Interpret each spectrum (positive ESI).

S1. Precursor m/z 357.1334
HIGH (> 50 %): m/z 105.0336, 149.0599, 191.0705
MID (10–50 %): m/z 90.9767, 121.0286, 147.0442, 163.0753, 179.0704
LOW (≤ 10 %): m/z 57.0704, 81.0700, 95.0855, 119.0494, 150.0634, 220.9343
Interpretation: Ion C20H21O6+, likely [M+H]+ of C20H20O6; structure open. Elutes at 4.8 min.
Annotated peaks: 57.0704 C4H9+ | 81.0700 C6H9+ | 95.0855 C7H11+ | 105.0336 C7H5O+ | 119.0494 C8H7O+ | 121.0286 C7H5O2+ | 147.0442 C9H7O2+ | 149.0599 C9H9O2+ | 163.0753 C10H11O2+ loss of C10H10O4 | 179.0704 C10H11O3+ loss of C10H10O3 | 191.0705 C11H11O3+ loss of C9H10O3

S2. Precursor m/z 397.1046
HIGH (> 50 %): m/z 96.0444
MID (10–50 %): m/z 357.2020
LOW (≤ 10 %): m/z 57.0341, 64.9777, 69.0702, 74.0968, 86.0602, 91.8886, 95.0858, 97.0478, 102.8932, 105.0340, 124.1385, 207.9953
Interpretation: Composition C20H22KO6+; not identified further. This ion alone may not settle the call. Elutes at 4.9 min.

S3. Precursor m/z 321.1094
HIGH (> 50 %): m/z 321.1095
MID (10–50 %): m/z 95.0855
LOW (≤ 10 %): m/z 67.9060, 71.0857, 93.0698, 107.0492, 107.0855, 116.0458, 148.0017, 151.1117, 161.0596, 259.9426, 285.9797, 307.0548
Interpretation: Composition C18H18NaO4+; not identified further. This ion alone may not settle the call. Elutes at 4.9 min.

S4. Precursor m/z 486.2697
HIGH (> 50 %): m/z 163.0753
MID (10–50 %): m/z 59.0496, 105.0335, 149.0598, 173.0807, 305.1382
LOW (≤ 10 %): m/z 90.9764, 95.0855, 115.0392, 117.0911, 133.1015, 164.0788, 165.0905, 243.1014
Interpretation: Ion C24H40NO9+, likely [M+NH4]+ of C24H36O9; structure open. Elutes at 4.9 min.
Annotated peaks: 59.0496 C3H7O+ | 105.0335 C7H5O+ | 115.0392 C5H7O3+ | 117.0911 C6H13O2+ | 149.0598 C9H9O2+ | 163.0753 C10H11O2+ | 165.0905 C10H13O2+ | 173.0807 C8H13O4+

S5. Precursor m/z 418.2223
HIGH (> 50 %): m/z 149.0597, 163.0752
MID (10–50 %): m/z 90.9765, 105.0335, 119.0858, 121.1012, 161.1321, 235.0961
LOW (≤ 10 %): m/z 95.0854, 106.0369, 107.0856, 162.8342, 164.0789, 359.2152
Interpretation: Ion C23H32NO6+, likely [M+NH4]+ of C23H28O6; structure open. Elutes at 4.9 min.
Possible structures for C23H28O6 [M+NH4]+ (probability): 3-[3-(3-benzoyloxypropoxy)propoxy]propyl benzoate, O=C(OCCCOCCCOCCCOC(=O)c1ccccc1)c1ccccc1, p=15% | 2-[2-(2-benzoyloxypropoxy)propoxy]propyl benzoate, CC(COC(=O)c1ccccc1)OCC(C)OCC(C)OC(=O)c1ccccc1, p=9% | other, p=76%
Annotated peaks: 95.0854 C7H11+ | 105.0335 C7H5O+ | 107.0856 C8H11+ | 119.0858 C9H11+ | 121.1012 C9H13+ | 149.0597 C9H9O2+ | 161.1321 C12H17+ | 163.0752 C10H11O2+ | 235.0961 C13H15O4+ loss of C10H17NO2

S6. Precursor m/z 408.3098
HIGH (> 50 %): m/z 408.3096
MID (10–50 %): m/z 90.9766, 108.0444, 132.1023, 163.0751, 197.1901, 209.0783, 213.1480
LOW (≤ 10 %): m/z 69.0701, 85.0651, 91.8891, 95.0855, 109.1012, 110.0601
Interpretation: Best ion formula, uncertain: C24H42NO4+. A better scan would help confirm this. Elutes at 4.9 min.
Annotated peaks: 69.0701 C5H9+ | 85.0651 C5H9O+ | 95.0855 C7H11+ | 108.0444 C6H6NO+ | 109.1012 C8H13+ | 110.0601 C6H8NO+ | 132.1023 C6H14NO2+ | 163.0751 C10H11O2+ | 197.1901 C13H25O+ | 213.1480 C12H21O3+ loss of C12H21NO | 408.3096 precursor

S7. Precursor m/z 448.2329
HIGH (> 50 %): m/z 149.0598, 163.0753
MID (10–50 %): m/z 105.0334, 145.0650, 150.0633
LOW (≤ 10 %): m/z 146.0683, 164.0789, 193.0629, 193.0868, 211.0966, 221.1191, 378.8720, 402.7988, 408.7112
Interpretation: Ion C24H34NO7+, likely [M+NH4]+ of C24H30O7; structure open. Elutes at 5.0 min.
Annotated peaks: 105.0334 C7H5O+ | 145.0650 C10H9O+ | 149.0598 C9H9O2+ | 163.0753 C10H11O2+ | 193.0868 C11H13O3+ | 211.0966 C11H15O4+

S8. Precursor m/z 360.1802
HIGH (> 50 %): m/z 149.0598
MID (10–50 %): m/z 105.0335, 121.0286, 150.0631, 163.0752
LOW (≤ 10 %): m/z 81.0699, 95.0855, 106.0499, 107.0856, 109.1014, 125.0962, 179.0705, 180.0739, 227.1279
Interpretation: Best ion formula, uncertain: C20H26NO5+. Elutes at 5.0 min.
Annotated peaks: 81.0699 C6H9+ | 105.0335 C7H5O+ | 121.0286 C7H5O2+ | 125.0962 C8H13O+ | 149.0598 C9H9O2+ | 163.0752 C10H11O2+ loss of C10H15NO3 | 179.0705 C10H11O3+ loss of C10H15NO2 | 227.1279 C12H19O4+ loss of C8H7NO

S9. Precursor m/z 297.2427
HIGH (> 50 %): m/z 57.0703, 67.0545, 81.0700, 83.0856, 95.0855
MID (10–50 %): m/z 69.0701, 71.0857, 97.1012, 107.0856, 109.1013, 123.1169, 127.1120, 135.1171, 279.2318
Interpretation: Tentatively the lipid FA 18:1;O2 (C18H34O4, [M+H-H2O]+). Elutes at 5.1 min.
Annotated peaks: 57.0703 C4H9+ | 67.0545 C5H7+ | 69.0701 C5H9+ | 71.0857 C5H11+ | 81.0700 C6H9+ | 83.0856 C6H11+ | 95.0855 C7H11+ | 97.1012 C7H13+ | 107.0856 C8H11+ loss of C10H22O3 | 109.1013 C8H13+ loss of C10H20O3 | 123.1169 C9H15+ loss of C9H18O3 | 127.1120 C8H15O+ loss of C10H18O2 | 135.1171 C10H15+ loss of C8H18O3 | 279.2318 C18H31O2+ loss of H2O

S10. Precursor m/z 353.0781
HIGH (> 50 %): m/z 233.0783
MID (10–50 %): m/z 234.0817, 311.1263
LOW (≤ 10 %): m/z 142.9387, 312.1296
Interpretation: Composition C18H18KO5+; not identified further. This ion alone may not settle the call. Some main peaks are unassigned, so the spectrum may be mixed. Elutes at 5.2 min.

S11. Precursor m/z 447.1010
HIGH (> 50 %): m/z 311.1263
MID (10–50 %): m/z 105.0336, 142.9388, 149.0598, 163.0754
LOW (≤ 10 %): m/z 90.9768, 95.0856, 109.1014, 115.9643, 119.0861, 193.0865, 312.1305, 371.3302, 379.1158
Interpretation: Small ions: 119.0861 C9H11+, 109.1014 C8H13+, 95.0856 C7H11+. Elutes at 5.3 min.

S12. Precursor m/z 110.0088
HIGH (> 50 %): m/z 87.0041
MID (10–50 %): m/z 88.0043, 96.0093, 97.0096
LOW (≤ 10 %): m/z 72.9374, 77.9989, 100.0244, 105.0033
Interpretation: Likely magnesium adduct ion: MgC3H4NO2+. Elutes at 5.3 min.

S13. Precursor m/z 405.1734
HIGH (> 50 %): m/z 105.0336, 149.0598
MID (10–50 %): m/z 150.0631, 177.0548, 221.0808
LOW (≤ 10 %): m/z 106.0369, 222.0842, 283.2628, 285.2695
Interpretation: Ion C21H26NO7+, likely [M+NH4]+ of C21H22O7; structure open. What was isolated is the M+1 isotope of that ion. Elutes at 5.3 min.

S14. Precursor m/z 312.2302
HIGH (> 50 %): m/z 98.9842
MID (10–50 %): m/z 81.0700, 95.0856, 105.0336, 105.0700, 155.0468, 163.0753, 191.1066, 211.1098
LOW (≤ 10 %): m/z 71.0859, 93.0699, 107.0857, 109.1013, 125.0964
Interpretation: Small ions: 125.0964 C8H13O+, 109.1013 C8H13+, 107.0857 C8H11+, 105.0700 C8H9+, 95.0856 C7H11+, 93.0699 C7H9+, 81.0700 C6H9+, 71.0859 C5H11+. Elutes at 5.3 min.

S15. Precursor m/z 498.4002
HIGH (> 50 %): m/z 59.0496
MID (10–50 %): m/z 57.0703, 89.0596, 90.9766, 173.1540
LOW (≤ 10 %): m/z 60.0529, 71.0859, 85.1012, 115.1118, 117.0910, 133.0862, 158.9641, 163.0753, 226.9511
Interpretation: Ion C25H56NO8+, likely [M+NH4]+ of C25H52O8; structure open. Elutes at 5.4 min.
Annotated peaks: 57.0703 C4H9+ | 59.0496 C3H7O+ | 71.0859 C5H11+ | 85.1012 C6H13+ | 89.0596 C4H9O2+ | 115.1118 C7H15O+ | 117.0910 C6H13O2+ | 133.0862 C6H13O3+ | 173.1540 C10H21O2+

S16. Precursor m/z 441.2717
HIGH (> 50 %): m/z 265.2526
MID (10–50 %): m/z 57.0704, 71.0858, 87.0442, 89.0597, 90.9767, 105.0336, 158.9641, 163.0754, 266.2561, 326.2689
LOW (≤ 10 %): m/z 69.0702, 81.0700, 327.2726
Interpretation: Small ions: 89.0597 C4H9O2+, 87.0442 C4H7O2+, 81.0700 C6H9+, 71.0858 C5H11+, 69.0702 C5H9+, 57.0704 C4H9+. Elutes at 5.4 min.

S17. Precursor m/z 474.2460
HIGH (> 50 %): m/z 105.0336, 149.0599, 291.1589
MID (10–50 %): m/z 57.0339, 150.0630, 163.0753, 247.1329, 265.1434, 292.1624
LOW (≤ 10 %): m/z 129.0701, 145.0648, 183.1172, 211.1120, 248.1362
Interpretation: Formula candidates: C19H41NO10P+ (86% of fragment height); C24H37NNaO7+ (86% of fragment height). Under C19H41NO10P+: fragments: 291.1589 C17H23O4+, 247.1329 C15H19O3+, 211.1120 C15H15O+, 183.1172 C14H15+, 163.0753 C10H11O2+, 149.0599 C9H9O2+, 145.0648 C10H9O+, 129.0701 C10H9+, 105.0336 C7H5O+, 57.0339 C3H5O+. Elutes at 5.5 min.

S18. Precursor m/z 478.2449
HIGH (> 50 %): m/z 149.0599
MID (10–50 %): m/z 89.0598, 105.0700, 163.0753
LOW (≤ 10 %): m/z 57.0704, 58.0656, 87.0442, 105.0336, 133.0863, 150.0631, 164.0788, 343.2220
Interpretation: Best ion formula, uncertain: C26H32N5O4+. Elutes at 5.5 min.
Annotated peaks: 57.0704 C4H9+ | 58.0656 C3H8N+ | 87.0442 C4H7O2+ | 105.0336 C7H5O+ | 105.0700 C8H9+ | 149.0599 C9H9O2+ | 163.0753 C10H11O2+

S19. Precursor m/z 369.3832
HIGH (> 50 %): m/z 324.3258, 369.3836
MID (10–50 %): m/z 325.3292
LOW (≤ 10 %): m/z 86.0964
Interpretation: [M+H]+ of C23H48N2O; probably Stearamidopropyl dimethylamine, CCCCCCCCCCCCCCCCCC(=O)NCCCN(C)C or a near isomer. Class: Fatty Acyls. Elutes at 5.5 min.
Possible structures for C23H48N2O [M+H]+ (probability): Stearamidopropyl dimethylamine, CCCCCCCCCCCCCCCCCC(=O)NCCCN(C)C, p=78% | N-[3-(dimethylamino)propyl]-16-methylheptadecanamide, CC(C)CCCCCCCCCCCCCCC(=O)NCCCN(C)C, p=3% | other, p=19%
Annotated peaks: 324.3258 C21H42NO+ loss of C2H7N | 369.3836 precursor

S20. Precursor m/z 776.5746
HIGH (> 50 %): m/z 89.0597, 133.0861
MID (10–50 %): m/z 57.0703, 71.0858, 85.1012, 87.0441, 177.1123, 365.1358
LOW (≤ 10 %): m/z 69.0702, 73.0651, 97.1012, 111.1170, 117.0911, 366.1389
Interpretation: Ion C38H82NO14+, likely [M+NH4]+ of C38H78O14; structure open. Elutes at 5.6 min.
Possible structures for C38H78O14 [M+NH4]+ (probability): CCCCCCCCCCCCOCCOCCOCCOCCOCCOCCOCCOCCOCCOCCOCCOCCOCCO, p=30% | other, p=70%
Annotated peaks: 57.0703 C4H9+ | 69.0702 C5H9+ | 71.0858 C5H11+ | 73.0651 C4H9O+ | 85.1012 C6H13+ | 87.0441 C4H7O2+ | 89.0597 C4H9O2+ | 97.1012 C7H13+ | 111.1170 C8H15+ | 117.0911 C6H13O2+ | 133.0861 C6H13O3+ | 177.1123 C8H17O4+ | 366.1389 C14H24NO10+

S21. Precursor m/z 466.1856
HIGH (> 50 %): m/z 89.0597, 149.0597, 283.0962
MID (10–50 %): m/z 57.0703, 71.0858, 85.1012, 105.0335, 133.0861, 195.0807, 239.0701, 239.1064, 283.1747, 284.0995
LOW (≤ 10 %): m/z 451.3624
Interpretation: Ion C26H28NO7+, likely [M+NH4]+ of C26H24O7; structure open. A better scan would help confirm this. Elutes at 5.7 min.
Annotated peaks: 57.0703 C4H9+ | 71.0858 C5H11+ | 85.1012 C6H13+ | 105.0335 C7H5O+ | 149.0597 C9H9O2+ | 195.0807 C14H11O+ | 239.0701 C15H11O3+ | 239.1064 C16H15O2+ | 283.0962 C17H15O4+ loss of C9H13NO3

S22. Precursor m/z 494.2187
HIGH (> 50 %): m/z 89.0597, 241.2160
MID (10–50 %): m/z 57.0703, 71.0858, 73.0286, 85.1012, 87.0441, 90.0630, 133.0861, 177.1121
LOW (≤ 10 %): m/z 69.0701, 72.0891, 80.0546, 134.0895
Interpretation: Small ions: 133.0861 C6H13O3+, 89.0597 C4H9O2+, 87.0441 C4H7O2+, 85.1012 C6H13+, 73.0286 C3H5O2+, 71.0858 C5H11+, 69.0701 C5H9+, 57.0703 C4H9+. Elutes at 5.7 min.

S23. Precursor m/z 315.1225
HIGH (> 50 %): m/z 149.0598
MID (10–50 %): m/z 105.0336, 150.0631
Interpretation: Tentatively Diethylene glycol dibenzoate, O=C(OCCOCCOC(=O)c1ccccc1)c1ccccc1 (C18H18O5, [M+H]+). Elutes at 5.8 min.
Possible structures for C18H18O5 [M+H]+ (probability): Diethylene glycol dibenzoate, O=C(OCCOCCOC(=O)c1ccccc1)c1ccccc1, p=56% | other, p=44%
Annotated peaks: 105.0336 C7H5O+ | 149.0598 C9H9O2+ loss of C9H10O3

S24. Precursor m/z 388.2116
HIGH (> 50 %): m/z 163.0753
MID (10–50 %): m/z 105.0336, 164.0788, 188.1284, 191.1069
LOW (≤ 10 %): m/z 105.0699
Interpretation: Best ion formula, uncertain: C22H30NO5+. Elutes at 5.8 min.
Annotated peaks: 105.0336 C7H5O+ | 105.0699 C8H9+ | 163.0753 C10H11O2+ | 188.1284 C9H18NO3+ | 191.1069 C12H15O2+ loss of C10H15NO3

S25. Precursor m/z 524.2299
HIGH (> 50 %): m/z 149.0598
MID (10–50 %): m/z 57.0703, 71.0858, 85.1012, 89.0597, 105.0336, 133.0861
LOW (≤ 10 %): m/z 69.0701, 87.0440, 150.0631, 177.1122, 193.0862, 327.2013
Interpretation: Small ions: 133.0861 C6H13O3+, 89.0597 C4H9O2+, 85.1012 C6H13+, 71.0858 C5H11+, 57.0703 C4H9+. Elutes at 5.9 min.

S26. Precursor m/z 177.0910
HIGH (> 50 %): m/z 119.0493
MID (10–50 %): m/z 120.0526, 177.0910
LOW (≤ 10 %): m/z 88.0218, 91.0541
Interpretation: Ion C11H13O2+, likely [M+H]+ of C11H12O2; structure open. Elutes at 5.9 min.
Annotated peaks: 119.0493 C8H7O+ loss of C3H6O | 177.0910 precursor

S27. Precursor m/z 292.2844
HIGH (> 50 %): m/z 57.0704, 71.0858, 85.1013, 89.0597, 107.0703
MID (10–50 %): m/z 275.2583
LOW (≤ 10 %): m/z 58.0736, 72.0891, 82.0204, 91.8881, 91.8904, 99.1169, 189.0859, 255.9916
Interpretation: [M+NH4]+ of C16H34O3; probably 2-(2-dodecoxyethoxy)ethanol, CCCCCCCCCCCCOCCOCCO or a near isomer. Class: Organooxygen compounds. Elutes at 5.9 min.
Possible structures for C16H34O3 [M+NH4]+ (probability): 2-(2-dodecoxyethoxy)ethanol, CCCCCCCCCCCCOCCOCCO, p=75% | 2-[2-(10-methylundecoxy)ethoxy]ethanol, CC(C)CCCCCCCCCOCCOCCO, p=3% | other, p=22%
Annotated peaks: 57.0704 C4H9+ | 71.0858 C5H11+ | 85.1013 C6H13+ | 99.1169 C7H15+ loss of C9H23NO3 | 107.0703 C4H11O3+ loss of C12H27N | 275.2583 C16H35O3+ loss of NH3

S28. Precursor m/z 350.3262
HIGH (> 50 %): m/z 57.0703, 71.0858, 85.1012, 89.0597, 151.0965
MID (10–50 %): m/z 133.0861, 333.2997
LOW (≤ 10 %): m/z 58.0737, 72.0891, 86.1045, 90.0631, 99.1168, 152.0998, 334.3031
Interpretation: [M+NH4]+ of C19H40O4; a weak lead is 2-[2-(2-tridecoxyethoxy)ethoxy]ethanol, CCCCCCCCCCCCCOCCOCCOCCO or something close to it. Elutes at 6.0 min.
Possible structures for C19H40O4 [M+NH4]+ (probability): 2-[2-(2-tridecoxyethoxy)ethoxy]ethanol, CCCCCCCCCCCCCOCCOCCOCCO, p=59% | 2-[2-[2-(11-methyldodecoxy)ethoxy]ethoxy]ethanol, CC(C)CCCCCCCCCCOCCOCCOCCO, p=7% | other, p=34%
Annotated peaks: 57.0703 C4H9+ | 71.0858 C5H11+ | 85.1012 C6H13+ | 99.1168 C7H15+ | 151.0965 C6H15O4+ loss of C13H29N | 333.2997 C19H41O4+ loss of NH3

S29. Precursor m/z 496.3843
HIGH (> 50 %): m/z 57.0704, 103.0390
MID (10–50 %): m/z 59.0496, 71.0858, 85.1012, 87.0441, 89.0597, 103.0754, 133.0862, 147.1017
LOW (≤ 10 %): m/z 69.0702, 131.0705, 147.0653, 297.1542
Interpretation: [M+NH4]+ of C25H50O8; a weak lead is CCCCCCCCCCCCCOCCOCCOCCOCCOCCOCC(=O)O or something close to it. Class: Carboxylic acids and derivatives. Elutes at 6.0 min.
Possible structures for C25H50O8 [M+NH4]+ (probability): CCCCCCCCCCCCCOCCOCCOCCOCCOCCOCC(=O)O, p=60% | other, p=40%
Annotated peaks: 57.0704 C4H9+ | 59.0496 C3H7O+ | 69.0702 C5H9+ | 71.0858 C5H11+ | 85.1012 C6H13+ | 87.0441 C4H7O2+ | 89.0597 C4H9O2+ | 103.0390 C4H7O3+ | 103.0754 C5H11O2+ | 131.0705 C6H11O3+ | 133.0862 C6H13O3+ | 147.0653 C6H11O4+ | 147.1017 C7H15O3+ | 297.1542 C12H25O8+ loss of C13H29N

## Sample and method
Species: Homo sapiens
Instrument: Q Exactive
Preparation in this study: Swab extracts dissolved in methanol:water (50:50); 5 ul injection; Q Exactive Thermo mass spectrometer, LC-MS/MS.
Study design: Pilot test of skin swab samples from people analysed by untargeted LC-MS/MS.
Method: Q Exactive, LC-MS/MS
Extract: methanol:water (50:50)
Material: skin swab
Data set: CMI Loreal pilot swab samples test
MassIVE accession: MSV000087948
